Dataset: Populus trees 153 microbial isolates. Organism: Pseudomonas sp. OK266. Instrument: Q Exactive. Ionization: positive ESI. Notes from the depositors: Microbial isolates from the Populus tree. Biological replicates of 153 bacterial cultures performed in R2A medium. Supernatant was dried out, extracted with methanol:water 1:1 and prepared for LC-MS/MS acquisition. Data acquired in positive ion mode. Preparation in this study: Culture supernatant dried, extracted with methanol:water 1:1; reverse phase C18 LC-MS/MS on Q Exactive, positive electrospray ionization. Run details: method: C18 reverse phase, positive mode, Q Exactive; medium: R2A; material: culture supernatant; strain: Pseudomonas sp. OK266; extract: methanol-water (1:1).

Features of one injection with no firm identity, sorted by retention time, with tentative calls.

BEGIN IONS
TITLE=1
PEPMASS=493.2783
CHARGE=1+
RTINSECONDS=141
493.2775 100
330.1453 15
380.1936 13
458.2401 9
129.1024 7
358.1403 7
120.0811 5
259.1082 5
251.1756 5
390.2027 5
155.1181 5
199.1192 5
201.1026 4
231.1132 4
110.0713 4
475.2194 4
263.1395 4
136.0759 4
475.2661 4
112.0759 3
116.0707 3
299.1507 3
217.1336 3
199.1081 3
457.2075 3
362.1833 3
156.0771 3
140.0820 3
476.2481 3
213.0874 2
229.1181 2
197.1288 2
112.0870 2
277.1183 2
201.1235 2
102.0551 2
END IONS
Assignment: Likely formula C23H36N6O6 ([M+H]+, ion C23H37N6O6+).
Annotated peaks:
493.2775 C23H37N6O6+ precursor
475.2661 C23H35N6O5+ (loss of H2O)
458.2401 C23H32N5O5+ (loss of H2O + NH3)
390.2027 C20H28N3O5+
380.1936 C17H26N5O5+
362.1833 C17H24N5O4+
330.1453 C17H20N3O4+
299.1507 C16H19N4O2+
277.1183 C14H17N2O4+
263.1395 C14H19N2O3+
259.1082 C14H15N2O3+
251.1756 C14H23N2O2+
231.1132 C13H15N2O2+
229.1181 C10H17N2O4+
217.1336 C13H17N2O+
213.0874 C9H13N2O4+
201.1235 C9H17N2O3+
201.1026 C12H13N2O+
199.1192 C8H15N4O2+
199.1081 C9H15N2O3+
197.1288 C10H17N2O2+
156.0771 C6H10N3O2+
155.1181 C8H15N2O+
140.0820 C6H10N3O+
136.0759 C8H10NO+
116.0707 C5H10NO2+
112.0870 C5H10N3+
112.0759 C6H10NO+
110.0713 C5H8N3+
102.0551 C4H8NO2+

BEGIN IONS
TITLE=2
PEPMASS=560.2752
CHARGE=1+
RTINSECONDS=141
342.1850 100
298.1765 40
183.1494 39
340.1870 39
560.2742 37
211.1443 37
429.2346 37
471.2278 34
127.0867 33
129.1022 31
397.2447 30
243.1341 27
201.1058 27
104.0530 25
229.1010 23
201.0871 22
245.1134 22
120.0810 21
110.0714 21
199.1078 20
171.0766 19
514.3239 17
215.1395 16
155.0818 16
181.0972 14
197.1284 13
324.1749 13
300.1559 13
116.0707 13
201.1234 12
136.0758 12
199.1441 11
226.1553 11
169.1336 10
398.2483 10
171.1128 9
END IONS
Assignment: Likely formula C24H41N5O8S ([M+H]+, ion C24H42N5O8S+).
Annotated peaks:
560.2742 C24H42N5O8S+ precursor
471.2278 C21H35N4O6S+ (loss of C3H7NO2)
429.2346 C19H33N4O7+
397.2447 C19H33N4O5+
342.1850 C16H28N3O3S+
340.1870 C16H26N3O5+
324.1749 C16H26N3O2S+
300.1559 C13H22N3O5+
298.1765 C14H24N3O4+
245.1134 C10H17N2O5+
243.1341 C11H19N2O4+
226.1553 C11H20N3O2+
215.1395 C10H19N2O3+
211.1443 C11H19N2O2+
201.1234 C9H17N2O3+
201.1058 C9H17N2OS+
201.0871 C8H13N2O4+
199.1441 C10H19N2O2+
199.1078 C9H15N2O3+
197.1284 C10H17N2O2+
183.1494 C10H19N2O+
181.0972 C9H13N2O2+
171.1128 C8H15N2O2+
171.0766 C7H11N2O3+
169.1336 C9H17N2O+
155.0818 C7H11N2O2+
136.0758 C8H10NO+
127.0867 C6H11N2O+
116.0707 C5H10NO2+
110.0714 C5H8N3+
104.0530 C4H10NS+

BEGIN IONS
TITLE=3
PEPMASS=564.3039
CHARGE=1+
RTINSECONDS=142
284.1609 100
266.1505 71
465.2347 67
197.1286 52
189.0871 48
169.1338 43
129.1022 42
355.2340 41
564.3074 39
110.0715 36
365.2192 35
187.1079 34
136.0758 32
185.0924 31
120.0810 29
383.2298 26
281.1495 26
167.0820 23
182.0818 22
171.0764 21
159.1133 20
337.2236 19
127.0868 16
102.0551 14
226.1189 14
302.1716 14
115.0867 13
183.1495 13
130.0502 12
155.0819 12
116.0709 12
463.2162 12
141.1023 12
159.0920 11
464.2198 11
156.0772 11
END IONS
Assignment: Tentative composition C27H42N5O8+. This spectrum alone may not be enough to confirm it.
Annotated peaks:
564.3074 C27H42N5O8+ precursor
465.2347 C22H33N4O7+ (loss of C5H9NO)
464.2198 C26H30N3O5+
383.2298 C18H31N4O5+
365.2192 C18H29N4O4+
302.1716 C13H24N3O5+
284.1609 C13H22N3O4+
281.1495 C14H21N2O4+
266.1505 C13H20N3O3+
226.1189 C10H16N3O3+
197.1286 C10H17N2O2+
189.0871 C7H13N2O4+
187.1079 C8H15N2O3+
185.0924 C8H13N2O3+
183.1495 C10H19N2O+
182.0818 C9H12NO3+
171.0764 C7H11N2O3+
169.1338 C9H17N2O+
167.0820 C8H11N2O2+
159.1133 C7H15N2O2+
159.0920 C10H11N2+
156.0772 C6H10N3O2+
155.0819 C7H11N2O2+
141.1023 C7H13N2O+
136.0758 C8H10NO+
130.0502 C5H8NO3+
127.0868 C6H11N2O+
116.0709 C5H10NO2+
115.0867 C5H11N2O+
110.0715 C5H8N3+
102.0551 C4H8NO2+

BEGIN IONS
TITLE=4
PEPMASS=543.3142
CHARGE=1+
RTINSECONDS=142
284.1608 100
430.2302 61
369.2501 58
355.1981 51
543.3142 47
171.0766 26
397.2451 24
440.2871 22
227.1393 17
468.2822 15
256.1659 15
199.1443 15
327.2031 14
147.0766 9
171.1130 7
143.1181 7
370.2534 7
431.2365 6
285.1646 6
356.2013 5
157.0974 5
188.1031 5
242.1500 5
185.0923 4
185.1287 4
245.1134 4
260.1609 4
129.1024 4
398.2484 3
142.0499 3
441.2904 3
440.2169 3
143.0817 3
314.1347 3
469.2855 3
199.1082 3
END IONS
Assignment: Likely formula C24H42N6O8 ([M+H]+, ion C24H43N6O8+).
Annotated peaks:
543.3142 C24H43N6O8+ precursor
468.2822 C22H38N5O6+ (loss of C2H5NO2)
440.2871 C21H38N5O5+
430.2302 C18H32N5O7+
397.2451 C19H33N4O5+
355.1981 C16H27N4O5+
327.2031 C15H27N4O4+
284.1608 C13H22N3O4+
256.1659 C12H22N3O3+
245.1134 C10H17N2O5+
242.1500 C11H20N3O3+
227.1393 C11H19N2O3+
199.1443 C10H19N2O2+
188.1031 C7H14N3O3+
185.1287 C9H17N2O2+
185.0923 C8H13N2O3+
171.1130 C8H15N2O2+
171.0766 C7H11N2O3+
157.0974 C7H13N2O2+
147.0766 C5H11N2O3+
143.1181 C7H15N2O+

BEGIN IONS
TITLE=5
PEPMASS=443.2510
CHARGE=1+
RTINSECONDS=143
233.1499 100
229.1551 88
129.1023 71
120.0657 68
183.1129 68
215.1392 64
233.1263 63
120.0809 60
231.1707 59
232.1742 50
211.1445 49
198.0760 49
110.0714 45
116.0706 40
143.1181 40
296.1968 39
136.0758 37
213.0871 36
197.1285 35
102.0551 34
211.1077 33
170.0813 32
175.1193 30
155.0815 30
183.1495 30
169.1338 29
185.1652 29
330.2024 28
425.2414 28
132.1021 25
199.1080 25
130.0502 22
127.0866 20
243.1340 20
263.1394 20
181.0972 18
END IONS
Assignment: Likely formula C20H34N4O7 ([M+H]+, ion C20H35N4O7+). This scan alone may not settle the call.
Annotated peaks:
425.2414 C20H33N4O6+ (loss of H2O)
330.2024 C15H28N3O5+
296.1968 C15H26N3O3+
263.1394 C14H19N2O3+
243.1340 C11H19N2O4+
233.1499 C10H21N2O4+
231.1707 C11H23N2O3+
229.1551 C11H21N2O3+
215.1392 C10H19N2O3+
213.0871 C9H13N2O4+
211.1445 C11H19N2O2+
211.1077 C10H15N2O3+
199.1080 C9H15N2O3+
198.0760 C9H12NO4+
197.1285 C10H17N2O2+
185.1652 C10H21N2O+
183.1495 C10H19N2O+
183.1129 C9H15N2O2+
181.0972 C9H13N2O2+
175.1193 C6H15N4O2+
170.0813 C8H12NO3+
169.1338 C9H17N2O+
155.0815 C7H11N2O2+
143.1181 C7H15N2O+
136.0758 C8H10NO+
132.1021 C6H14NO2+
130.0502 C5H8NO3+
127.0866 C6H11N2O+
116.0706 C5H10NO2+
110.0714 C5H8N3+
102.0551 C4H8NO2+

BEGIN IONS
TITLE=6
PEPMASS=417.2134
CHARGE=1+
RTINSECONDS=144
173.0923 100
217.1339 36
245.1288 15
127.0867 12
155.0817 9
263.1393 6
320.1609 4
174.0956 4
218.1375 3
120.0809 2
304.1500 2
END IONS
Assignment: Tentatively O=C(O)CNC(=O)C1CCCN1C(=O)C(Cc1ccccc1)NC(=O)C1CCCN1 or a related isomer (C21H28N4O5, [M+H]+).
Chance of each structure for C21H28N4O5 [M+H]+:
O=C(O)CNC(=O)C1CCCN1C(=O)C(Cc1ccccc1)NC(=O)C1CCCN1: 53%
other: 47%
Annotated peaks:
320.1609 C16H22N3O4+ (loss of C5H7NO)
263.1393 C14H19N2O3+
245.1288 C14H17N2O2+
217.1339 C13H17N2O+
173.0923 C7H13N2O3+
155.0817 C7H11N2O2+
127.0867 C6H11N2O+

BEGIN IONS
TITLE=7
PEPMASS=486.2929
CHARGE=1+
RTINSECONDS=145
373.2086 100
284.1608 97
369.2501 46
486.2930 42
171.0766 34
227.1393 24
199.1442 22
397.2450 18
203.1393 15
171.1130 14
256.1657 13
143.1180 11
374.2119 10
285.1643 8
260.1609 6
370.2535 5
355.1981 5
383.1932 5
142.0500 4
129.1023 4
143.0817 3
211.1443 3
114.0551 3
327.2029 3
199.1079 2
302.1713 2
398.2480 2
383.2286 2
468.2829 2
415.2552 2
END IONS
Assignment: Likely formula C22H39N5O7 ([M+H]+, ion C22H40N5O7+).
Annotated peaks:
486.2930 C22H40N5O7+ precursor
397.2450 C19H33N4O5+ (loss of C3H7NO2)
383.1932 C17H27N4O6+
373.2086 C16H29N4O6+
369.2501 C18H33N4O4+
355.1981 C16H27N4O5+
284.1608 C13H22N3O4+
260.1609 C11H22N3O4+
256.1657 C12H22N3O3+
227.1393 C11H19N2O3+
203.1393 C9H19N2O3+
199.1442 C10H19N2O2+
171.1130 C8H15N2O2+
171.0766 C7H11N2O3+
143.1180 C7H15N2O+
142.0500 C6H8NO3+

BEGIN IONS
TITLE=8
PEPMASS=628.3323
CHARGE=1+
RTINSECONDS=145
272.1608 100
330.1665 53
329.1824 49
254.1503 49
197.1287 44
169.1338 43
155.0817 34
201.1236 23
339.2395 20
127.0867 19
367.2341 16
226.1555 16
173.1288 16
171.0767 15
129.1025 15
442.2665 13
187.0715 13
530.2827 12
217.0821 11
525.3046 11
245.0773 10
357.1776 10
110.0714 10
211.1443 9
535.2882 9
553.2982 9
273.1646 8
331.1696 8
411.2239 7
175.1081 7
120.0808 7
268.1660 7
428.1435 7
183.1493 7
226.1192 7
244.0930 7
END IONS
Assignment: Fragments with one fitting formula: 173.1288 C8H17N2O2+, 171.0767 C7H11N2O3+, 169.1338 C9H17N2O+, 155.0817 C7H11N2O2+, 127.0867 C6H11N2O+, 110.0714 C5H8N3+.

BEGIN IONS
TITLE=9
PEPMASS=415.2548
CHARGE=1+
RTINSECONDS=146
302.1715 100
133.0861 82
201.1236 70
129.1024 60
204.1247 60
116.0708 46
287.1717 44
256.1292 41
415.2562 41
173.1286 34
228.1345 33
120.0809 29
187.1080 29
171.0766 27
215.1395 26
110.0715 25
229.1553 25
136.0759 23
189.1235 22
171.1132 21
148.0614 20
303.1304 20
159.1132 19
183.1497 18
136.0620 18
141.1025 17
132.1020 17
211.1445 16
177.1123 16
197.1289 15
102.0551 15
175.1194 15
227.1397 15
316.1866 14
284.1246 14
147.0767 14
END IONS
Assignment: Fragments with one fitting formula: 173.1286 C8H17N2O2+, 171.1132 C8H15N2O2+, 171.0766 C7H11N2O3+, 159.1132 C7H15N2O2+, 147.0767 C5H11N2O3+, 141.1025 C7H13N2O+, 136.0759 C8H10NO+, 136.0620 C5H6N5+, 133.0861 C6H13O3+, 132.1020 C6H14NO2+, 116.0708 C5H10NO2+, 110.0715 C5H8N3+, 102.0551 C4H8NO2+. Possible markers: 136.0759 (tyrosine immonium), 136.0620 (protonated adenine), 133.0861 (polyethylene glycol unit). Tentative formulas, best first: C19H35N4O6+, score 0.21.

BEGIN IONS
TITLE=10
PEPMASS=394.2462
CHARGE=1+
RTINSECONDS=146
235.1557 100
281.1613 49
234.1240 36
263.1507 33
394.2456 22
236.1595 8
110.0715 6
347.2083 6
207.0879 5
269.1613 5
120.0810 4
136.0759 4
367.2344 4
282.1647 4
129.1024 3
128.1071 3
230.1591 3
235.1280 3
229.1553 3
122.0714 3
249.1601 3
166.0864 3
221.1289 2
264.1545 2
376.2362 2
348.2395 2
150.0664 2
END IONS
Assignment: Tentative formulas, best first: C19H32N5O4+, score 0.54. The first would be C19H31N5O4 as [M+H]+. Under C19H32N5O4+: fragments: 347.2083 C18H27N4O3+, 281.1613 C13H21N4O3+, 269.1613 C12H21N4O3+, 263.1507 C13H19N4O2+, 235.1557 C12H19N4O+, 234.1240 C12H16N3O2+, 207.0879 C9H11N4O2+, 136.0759 C8H10NO+, 110.0715 C5H8N3+.

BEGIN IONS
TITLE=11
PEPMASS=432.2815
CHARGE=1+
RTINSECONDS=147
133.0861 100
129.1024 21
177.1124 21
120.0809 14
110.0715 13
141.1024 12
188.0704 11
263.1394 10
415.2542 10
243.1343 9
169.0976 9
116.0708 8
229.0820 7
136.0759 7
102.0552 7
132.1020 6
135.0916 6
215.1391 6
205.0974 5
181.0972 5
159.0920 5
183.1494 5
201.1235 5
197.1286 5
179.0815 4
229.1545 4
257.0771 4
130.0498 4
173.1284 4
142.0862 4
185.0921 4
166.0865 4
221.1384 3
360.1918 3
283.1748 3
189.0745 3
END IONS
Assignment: [M+NH4]+ of C18H38O10; probably Nonaethylene glycol, OCCOCCOCCOCCOCCOCCOCCOCCOCCO or a near isomer. Likely class: Organooxygen compounds.
Chance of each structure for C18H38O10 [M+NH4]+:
Nonaethylene glycol, OCCOCCOCCOCCOCCOCCOCCOCCOCCO: 36%
other: 64%
Annotated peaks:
415.2542 C18H39O10+ (loss of NH3)
188.0704 C11H10NO2+
177.1124 C8H17O4+
133.0861 C6H13O3+

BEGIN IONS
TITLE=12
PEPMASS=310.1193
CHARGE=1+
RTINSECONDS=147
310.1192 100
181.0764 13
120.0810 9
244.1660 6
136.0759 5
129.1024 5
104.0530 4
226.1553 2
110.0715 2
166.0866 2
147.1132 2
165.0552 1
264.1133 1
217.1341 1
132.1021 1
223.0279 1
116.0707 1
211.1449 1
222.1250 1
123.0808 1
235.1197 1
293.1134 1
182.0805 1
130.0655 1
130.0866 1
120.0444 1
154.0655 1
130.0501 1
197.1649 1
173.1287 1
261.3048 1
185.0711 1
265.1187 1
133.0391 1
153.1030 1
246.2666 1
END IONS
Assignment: Likely formula C17H15N3O3 ([M+H]+, ion C17H16N3O3+). This scan alone may not settle the call.
Annotated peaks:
310.1192 C17H16N3O3+ precursor
264.1133 C16H14N3O+ (loss of CH2O2)
185.0711 C11H9N2O+
181.0764 C12H9N2+
166.0866 C9H12NO2+
165.0552 C9H9O3+
154.0655 C11H8N+
136.0759 C8H10NO+
133.0391 C7H5N2O+
130.0655 C9H8N+
130.0501 C5H8NO3+
123.0808 C8H11O+
120.0444 C7H6NO+
116.0707 C5H10NO2+
110.0715 C5H8N3+

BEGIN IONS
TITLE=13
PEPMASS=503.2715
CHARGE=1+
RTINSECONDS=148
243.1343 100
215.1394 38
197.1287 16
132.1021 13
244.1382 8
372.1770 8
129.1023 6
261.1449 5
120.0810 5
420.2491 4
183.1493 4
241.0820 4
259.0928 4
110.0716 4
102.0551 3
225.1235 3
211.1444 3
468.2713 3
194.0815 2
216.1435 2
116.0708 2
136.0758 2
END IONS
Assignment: Tentatively CC(C)CC(N)C(=O)NC(CCC(=O)O)C(=O)NC(CCC(=O)O)C(=O)NC(CC(C)C)C(=O)O or a related isomer (C22H38N4O9, [M+H]+). Likely class: Polypeptides.
Chance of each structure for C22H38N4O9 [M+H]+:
CC(C)CC(N)C(=O)NC(CCC(=O)O)C(=O)NC(CCC(=O)O)C(=O)NC(CC(C)C)C(=O)O: 15%
other: 85%
Annotated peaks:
372.1770 C16H26N3O7+
261.1449 C11H21N2O5+
243.1343 C11H19N2O4+
215.1394 C10H19N2O3+
197.1287 C10H17N2O2+
132.1021 C6H14NO2+

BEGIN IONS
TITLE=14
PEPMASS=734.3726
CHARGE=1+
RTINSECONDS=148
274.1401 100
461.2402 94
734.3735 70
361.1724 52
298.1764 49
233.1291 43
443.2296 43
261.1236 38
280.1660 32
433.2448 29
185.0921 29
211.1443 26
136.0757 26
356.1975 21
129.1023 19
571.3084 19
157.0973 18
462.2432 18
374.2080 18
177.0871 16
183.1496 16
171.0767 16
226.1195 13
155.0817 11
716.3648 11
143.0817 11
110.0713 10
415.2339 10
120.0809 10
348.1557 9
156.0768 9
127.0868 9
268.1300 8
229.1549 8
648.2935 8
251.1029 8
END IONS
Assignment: Likely formula C34H51N7O11 ([M+H]+, ion C34H52N7O11+).
Annotated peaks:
734.3735 C34H52N7O11+ precursor
716.3648 C34H50N7O10+ (loss of H2O)
571.3084 C25H43N6O9+
361.1724 C14H25N4O7+
356.1975 C20H26N3O3+
298.1764 C14H24N3O4+
280.1660 C14H22N3O3+
274.1401 C11H20N3O5+
261.1236 C14H17N2O3+
251.1029 C12H15N2O4+
233.1291 C13H17N2O2+
229.1549 C11H21N2O3+
226.1195 C10H16N3O3+
211.1443 C11H19N2O2+
185.0921 C8H13N2O3+
183.1496 C10H19N2O+
177.0871 C6H13N2O4+
171.0767 C7H11N2O3+
157.0973 C7H13N2O2+
156.0768 C6H10N3O2+
155.0817 C7H11N2O2+
143.0817 C6H11N2O2+
136.0757 C8H10NO+
127.0868 C6H11N2O+
110.0713 C5H8N3+

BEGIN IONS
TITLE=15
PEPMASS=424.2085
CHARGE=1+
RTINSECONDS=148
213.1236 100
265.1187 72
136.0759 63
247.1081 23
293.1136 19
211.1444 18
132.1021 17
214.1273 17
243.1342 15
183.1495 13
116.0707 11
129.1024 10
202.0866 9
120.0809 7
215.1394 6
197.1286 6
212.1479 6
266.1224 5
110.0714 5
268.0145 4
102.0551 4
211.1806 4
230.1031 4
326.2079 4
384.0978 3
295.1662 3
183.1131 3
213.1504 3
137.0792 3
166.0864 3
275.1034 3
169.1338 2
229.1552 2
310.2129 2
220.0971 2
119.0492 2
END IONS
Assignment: Tentatively Tyr-Leu-Glu, CC(C)CC(NC(=O)C(N)Cc1ccc(O)cc1)C(=O)NC(CCC(=O)O)C(=O)O or a related isomer (C20H29N3O7, [M+H]+).
Annotated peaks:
293.1136 C14H17N2O5+
265.1187 C13H17N2O4+
247.1081 C13H15N2O3+
243.1342 C11H19N2O4+
215.1394 C10H19N2O3+
213.1236 C10H17N2O3+
211.1806 C12H23N2O+
211.1444 C11H19N2O2+
202.0866 C12H12NO2+
197.1286 C10H17N2O2+
183.1495 C10H19N2O+
136.0759 C8H10NO+
132.1021 C6H14NO2+
116.0707 C5H10NO2+
110.0714 C5H8N3+
102.0551 C4H8NO2+
